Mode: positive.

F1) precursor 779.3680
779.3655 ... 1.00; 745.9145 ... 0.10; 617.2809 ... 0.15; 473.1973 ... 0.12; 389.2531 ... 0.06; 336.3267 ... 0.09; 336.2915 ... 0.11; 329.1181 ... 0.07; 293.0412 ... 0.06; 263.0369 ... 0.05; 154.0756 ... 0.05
Ion formula probably C34H60NaO18+. tR 4.3 min.
Possible structures for C34H60O18 [M+Na]+ (probability): 0.23 Nonioside G, CCCCCCCC(=O)OCC1OC(OC2C(OC(=O)CCCCCCC)OC(COC3OC(CO)C(O)C(O)C3O)C(O)C2O)C(O)C(O)C1O; 0.77 none of these
Annotated peaks: m/z 779.3655 C34H60NaO18+ precursor; m/z 617.2809 C27H46NaO14+ (C7H14O4 lost); m/z 329.1181 C22H17O3+; m/z 263.0369 C7H12NaO9+

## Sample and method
Organism or sample type: Pachypodium horombense
Instrument: Orbitrap Fusion
Run details: setting: botanical garden, adult live plants; material: leaf
Title: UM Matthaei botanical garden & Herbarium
